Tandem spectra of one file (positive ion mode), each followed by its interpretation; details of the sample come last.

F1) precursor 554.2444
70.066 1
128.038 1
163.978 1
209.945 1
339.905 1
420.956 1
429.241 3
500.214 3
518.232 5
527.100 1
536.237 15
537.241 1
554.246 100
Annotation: Losses from the precursor: 3 H2O to 500.214. Small ions: 70.066 C4H8N+. No confident formula. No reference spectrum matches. Elutes at 8.9 min.

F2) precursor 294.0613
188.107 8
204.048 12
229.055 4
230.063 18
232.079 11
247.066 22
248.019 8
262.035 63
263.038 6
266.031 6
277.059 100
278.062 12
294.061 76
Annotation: Ion C14H16NO2S2+, likely [M+H]+ of C14H15NO2S2; structure open. Elutes at 8.9 min.
Fragment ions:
- 294.061: C14H16NO2S2+ precursor
- 277.059: C14H15NOS2+•
- 266.031: C12H12NO2S2+ (loss of C2H4)
- 262.035: C13H12NOS2+ (loss of CH4O)
- 248.019: C12H10NOS2+ (loss of C2H6O)
- 247.066: C13H13NO2S+•
- 232.079: C13H14NOS+ (loss of CH2OS)
- 230.063: C13H12NOS+ (loss of CH4OS)
- 204.048: C11H10NOS+ (loss of C3H6OS)
- 188.107: C12H14NO+ (loss of C2H2OS2)

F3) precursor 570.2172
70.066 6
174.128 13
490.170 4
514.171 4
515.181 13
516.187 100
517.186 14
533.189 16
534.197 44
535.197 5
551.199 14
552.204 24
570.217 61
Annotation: Losses from the precursor: 2 H2O to 534.197, 3 H2O to 516.187. Small ions: 174.128 C12H16N+, 70.066 C4H8N+. Ranked ion formulas (unconfirmed): C19H41NO16P+ (score 0.33, explains 73%). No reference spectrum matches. Elutes at 8.9 min.

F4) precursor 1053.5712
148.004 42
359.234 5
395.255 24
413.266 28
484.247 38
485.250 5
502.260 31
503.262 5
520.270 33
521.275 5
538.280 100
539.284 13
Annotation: The ion is C52H90N2NaO14S2+. Likely class: Steroids and steroid derivatives. Elutes at 8.9 min.

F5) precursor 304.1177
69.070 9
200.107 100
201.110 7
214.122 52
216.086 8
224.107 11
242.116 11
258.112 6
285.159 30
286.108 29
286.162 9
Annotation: Ion C16H18NO5+, likely [M+H]+ of C16H17NO5; structure open. Elutes at 9.0 min.
Fragment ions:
- 286.108: C16H16NO4+ (loss of H2O)
- 258.112: C15H16NO3+ (loss of CH2O2)
- 224.107: C15H14NO+ (loss of CH4O4)
- 216.086: C9H14NO5+ (loss of C7H4)
- 214.122: C14H16NO+ (loss of C2H2O4)
- 200.107: C13H14NO+ (loss of C3H4O4)
- 69.070: C5H9+

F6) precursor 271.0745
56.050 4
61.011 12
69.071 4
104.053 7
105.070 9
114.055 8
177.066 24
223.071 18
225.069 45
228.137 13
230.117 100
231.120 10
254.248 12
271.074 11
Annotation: Best ion formula, uncertain: C11H15N2O4S+. Elutes at 9.0 min.

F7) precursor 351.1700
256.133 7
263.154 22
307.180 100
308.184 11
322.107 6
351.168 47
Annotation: Ion C21H23N2O3+, likely [M+H]+ of C21H22N2O3; structure open. Elutes at 9.0 min.
Fragment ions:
- 351.168: C21H23N2O3+ precursor
- 307.180: C20H23N2O+ (loss of CO2)
- 263.154: C18H19N2+ (loss of C3H4O3)
- 256.133: C16H18NO2+ (loss of C5H5NO)

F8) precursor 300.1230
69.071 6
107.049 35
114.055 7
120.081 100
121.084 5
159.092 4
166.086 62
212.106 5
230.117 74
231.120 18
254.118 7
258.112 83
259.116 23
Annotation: Likely 3-(4-hydroxyphenyl)-2-[(2-phenylacetyl)amino]propanoic acid, O=C(Cc1ccccc1)NC(Cc1ccc(O)cc1)C(=O)O or a close isomer (C17H17NO4, [M+H]+). Likely class: Carboxylic acids and derivatives. Elutes at 9.0 min.
Fragment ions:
- 258.112: C15H16NO3+ (loss of C2H2O)
- 254.118: C16H16NO2+ (loss of CH2O2)
- 230.117: C14H16NO2+ (loss of C3H2O2)
- 212.106: C14H14NO+ (loss of C3H4O3)
- 166.086: C9H12NO2+ (loss of C8H6O2)
- 120.081: C8H10N+ (loss of C9H8O4)
- 114.055: C5H8NO2+ (loss of C12H10O2)
- 107.049: C7H7O+ (loss of C10H11NO3)
- 69.071: C5H9+

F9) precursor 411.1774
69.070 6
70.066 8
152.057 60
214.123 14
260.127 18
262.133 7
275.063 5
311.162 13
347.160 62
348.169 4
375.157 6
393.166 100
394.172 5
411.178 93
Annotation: Losses from the precursor: H2O to 393.166, CH2O2 + H2O to 347.160. Small ions: 70.066 C4H8N+, 69.070 C5H9+. Ranked ion formulas (unconfirmed): C20H31N2O3S2+ (score 0.33, explains 88%). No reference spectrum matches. Elutes at 9.0 min.

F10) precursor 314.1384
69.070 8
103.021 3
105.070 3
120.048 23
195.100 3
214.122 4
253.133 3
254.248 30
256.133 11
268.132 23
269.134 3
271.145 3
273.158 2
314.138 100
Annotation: Ion C18H20NO4+, likely [M+H]+ of C18H19NO4; structure open. Elutes at 9.0 min.

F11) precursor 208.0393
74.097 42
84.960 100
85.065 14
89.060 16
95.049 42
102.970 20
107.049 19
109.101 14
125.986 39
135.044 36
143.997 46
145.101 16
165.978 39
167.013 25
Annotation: Small ions: 95.049 C6H7O+, 89.060 C4H9O2+, 85.065 C5H9O+. No confident formula. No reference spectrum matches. Elutes at 9.0 min.

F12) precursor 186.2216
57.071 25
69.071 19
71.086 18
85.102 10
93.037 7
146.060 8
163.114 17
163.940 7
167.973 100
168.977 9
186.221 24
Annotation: The ion is C12H28N+. Elutes at 9.0 min.

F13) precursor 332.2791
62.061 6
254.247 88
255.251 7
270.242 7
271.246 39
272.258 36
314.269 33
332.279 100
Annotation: Ion C18H38NO4+, likely [M+H]+ of C18H37NO4; structure open. Elutes at 9.0 min.
Fragment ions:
- 332.279: C18H38NO4+ precursor
- 314.269: C18H36NO3+ (loss of H2O)
- 272.258: C16H34NO2+ (loss of C2H4O2)
- 270.242: C16H32NO2+ (loss of C2H6O2)
- 254.247: C16H32NO+ (loss of C2H6O3)
- 62.061: C2H8NO+

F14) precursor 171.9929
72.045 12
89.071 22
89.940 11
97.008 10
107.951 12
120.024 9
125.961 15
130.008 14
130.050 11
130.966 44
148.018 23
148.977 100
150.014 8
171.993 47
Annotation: Probably not a sample metabolite as such: iron adduct ion, FeC4H8N2O2+. Elutes at 9.0 min.

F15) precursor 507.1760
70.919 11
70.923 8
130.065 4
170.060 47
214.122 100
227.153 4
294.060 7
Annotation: Ranked ion formulas (unconfirmed): C27H27N2O8+ (score 0.09, explains 75%). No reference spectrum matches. Elutes at 9.0 min.

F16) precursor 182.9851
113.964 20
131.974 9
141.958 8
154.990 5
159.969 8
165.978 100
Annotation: Reads as inorganic or metal-containing ion. Elutes at 9.0 min.

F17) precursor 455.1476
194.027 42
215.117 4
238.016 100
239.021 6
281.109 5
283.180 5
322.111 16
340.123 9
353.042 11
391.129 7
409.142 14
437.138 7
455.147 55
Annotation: Losses from the precursor: CH2O2 to 409.142. Ranked ion formulas (unconfirmed): C20H27N2O8S+ (score 0.39, explains 94%); C22H24N4O5P+ (score 0.14, explains 97%). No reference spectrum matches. Elutes at 9.0 min.

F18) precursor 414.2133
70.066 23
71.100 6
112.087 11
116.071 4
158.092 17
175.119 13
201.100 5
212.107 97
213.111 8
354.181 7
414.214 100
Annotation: Ion C21H28N5O4+, likely [M+H]+ of C21H27N5O4; structure open. Likely class: Carboxylic acids and derivatives. Elutes at 9.0 min.
Ranked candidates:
- Cc1c[nH]c(=O)c(Cc2ccccc2)c1CC(=O)NC(CCCN=C(N)N)C(=O)O as [M+H]+ (0.06)
- CC(=O)NC(Cc1ccc2ccccc2c1)C(=O)NC(CCCNC(=N)N)C(=O)O as [M+H]+ (in silico) (0.04)
- N=C(N)NCCCC(NC(=O)OCC1c2ccccc2-c2ccccc21)C(=O)O as [M+NH4]+ (0.03)
- not listed (0.87)
Fragment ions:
- 414.214: C21H28N5O4+ precursor
- 354.181: C20H24N3O3+ (loss of CH4N2O)
- 212.107: C14H14NO+
- 175.119: C6H15N4O2+
- 158.092: C6H12N3O2+
- 116.071: C5H10NO2+
- 112.087: C5H10N3+
- 70.066: C4H8N+

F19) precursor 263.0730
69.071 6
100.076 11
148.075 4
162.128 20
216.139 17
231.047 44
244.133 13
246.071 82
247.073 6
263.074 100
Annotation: Losses from the precursor: CH4O to 231.047. Small ions: 69.071 C5H9+. No confident formula. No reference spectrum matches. Elutes at 9.1 min.

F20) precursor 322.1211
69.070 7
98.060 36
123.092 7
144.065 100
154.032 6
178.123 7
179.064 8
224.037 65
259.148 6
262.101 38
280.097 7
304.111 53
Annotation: Losses from the precursor: H2O to 304.111, C2H4O2 to 262.101. Small ions: 144.065 C6H10NO3+, 123.092 C7H11N2+, 98.060 C5H8NO+, 69.070 C5H9+. Ranked ion formulas (unconfirmed): C15H20N3O3S+ (score 0.39, explains 91%). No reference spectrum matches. Elutes at 9.1 min.

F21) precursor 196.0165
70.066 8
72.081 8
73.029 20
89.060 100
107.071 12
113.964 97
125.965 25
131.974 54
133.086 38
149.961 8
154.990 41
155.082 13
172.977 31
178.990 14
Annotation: Probably not a sample metabolite as such: iron adduct ion, FeC6H10N3O+. Elutes at 9.1 min.

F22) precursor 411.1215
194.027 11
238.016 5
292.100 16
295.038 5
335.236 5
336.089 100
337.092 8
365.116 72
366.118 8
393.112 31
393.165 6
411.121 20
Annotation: Losses from the precursor: H2O to 393.112, CH2O2 to 365.116, C2H5NO2 to 336.089. Ranked ion formulas (unconfirmed): C18H23N2O7S+ (score 0.68, explains 70%). Top candidate: [M+H]+ of C18H22N2O7S. Under C18H23N2O7S+: assigned ions: 393.112 C18H21N2O6S+, 365.116 C17H21N2O5S+, 336.089 C16H18NO5S+, 295.038 C12H11N2O5S+, 292.100 C15H18NO3S+, 238.016 C10H8NO4S+, 194.027 C9H8NO2S+. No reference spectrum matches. Elutes at 9.1 min.

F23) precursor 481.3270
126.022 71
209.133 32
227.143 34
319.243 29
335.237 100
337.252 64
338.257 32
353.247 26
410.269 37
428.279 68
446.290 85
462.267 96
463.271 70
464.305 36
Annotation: Best ion formula, uncertain: C26H45N2O6+. Likely class: Steroids and steroid derivatives. Elutes at 9.1 min.
Fragment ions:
- 446.290: C26H40NO5+ (loss of H2O + NH3)
- 428.279: C26H38NO4+ (loss of 2 H2O + NH3)
- 410.269: C26H36NO3+ (loss of H9NO3)
- 353.247: C24H33O2+ (loss of C2H12N2O4)
- 337.252: C24H33O+ (loss of C2H12N2O5)
- 335.237: C24H31O+ (loss of C2H14N2O5)
- 319.243: C24H31+ (loss of C2H14N2O6)
- 227.143: C16H19O+
- 209.133: C16H17+

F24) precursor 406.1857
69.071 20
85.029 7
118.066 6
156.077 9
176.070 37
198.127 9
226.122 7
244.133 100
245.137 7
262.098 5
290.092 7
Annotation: Ion C21H28NO7+, likely [M+H]+ of C21H27NO7; structure open. Elutes at 9.1 min.
Fragment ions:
- 244.133: C15H18NO2+ (loss of C6H10O5)
- 226.122: C15H16NO+ (loss of C6H12O6)
- 198.127: C14H16N+
- 176.070: C10H10NO2+
- 118.066: C8H8N+
- 85.029: C4H5O2+
- 69.071: C5H9+

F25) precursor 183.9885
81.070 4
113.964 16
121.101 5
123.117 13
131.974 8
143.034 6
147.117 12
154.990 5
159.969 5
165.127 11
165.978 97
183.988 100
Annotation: Best ion formula, uncertain: C7H6NOS2+. Elutes at 9.1 min.
Fragment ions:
- 183.988: C7H6NOS2+ precursor
- 165.978: C7H4NS2+ (loss of H2O)

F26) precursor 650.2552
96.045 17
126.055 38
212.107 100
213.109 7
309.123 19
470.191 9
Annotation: Small ions: 126.055 C6H8NO2+, 96.045 C5H6NO+. Ranked ion formulas (unconfirmed): C30H40N3O13+ (score 0.11, explains 97%). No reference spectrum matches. Elutes at 9.1 min.

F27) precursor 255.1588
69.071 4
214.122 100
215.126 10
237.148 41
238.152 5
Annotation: Best ion formula, uncertain: C14H23O4+. This spectrum alone may not be enough to confirm it. Much of the strong signal is not assigned to this ion. Elutes at 9.1 min.

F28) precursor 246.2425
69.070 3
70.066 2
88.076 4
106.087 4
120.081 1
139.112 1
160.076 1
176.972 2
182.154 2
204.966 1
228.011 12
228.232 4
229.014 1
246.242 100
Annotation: The ion is C14H32NO2+. Elutes at 9.1 min.
Ranked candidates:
- Myristic acid, CCCCCCCCCCCCCC(=O)O as [M+NH4]+ (0.30)
- 2-[decyl(2-hydroxyethyl)amino]ethanol, CCCCCCCCCCN(CCO)CCO as [M+H]+ (0.30)
- not listed (0.40)
Fragment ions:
- 246.242: C14H32NO2+ precursor
- 228.232: C14H30NO+ (loss of H2O)
- 106.087: C4H12NO2+ (loss of C10H20)
- 88.076: C4H10NO+ (loss of C10H22O)
- 70.066: C4H8N+ (loss of C10H24O2)
- 69.070: C5H9+ (loss of C9H23NO2)

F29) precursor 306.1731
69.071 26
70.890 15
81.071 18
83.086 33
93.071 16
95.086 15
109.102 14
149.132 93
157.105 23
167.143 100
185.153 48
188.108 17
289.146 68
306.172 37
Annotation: Best ion formula, uncertain: C14H28NO4S+. Elutes at 9.1 min.
Fragment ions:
- 306.172: C14H28NO4S+ precursor
- 289.146: C14H25O4S+ (loss of NH3)
- 188.108: C12H14NO+ (loss of C2H14O3S)
- 185.153: C11H21O2+ (loss of C3H7NO2S)
- 167.143: C11H19O+ (loss of C3H9NO3S)
- 157.105: C9H17S+ (loss of C5H11NO4)
- 149.132: C11H17+ (loss of C3H11NO4S)
- 109.102: C8H13+ (loss of C6H15NO4S)
- 95.086: C7H11+
- 93.071: C7H9+
- 83.086: C6H11+
- 81.071: C6H9+
- 69.071: C5H9+

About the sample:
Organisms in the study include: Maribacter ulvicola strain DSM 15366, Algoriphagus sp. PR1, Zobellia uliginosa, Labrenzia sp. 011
Extract: SPE with methanol steps (20, 50, 100%)
Medium: marine broth
Project: SPE extracts of four marine bacteria cultured in marine broth
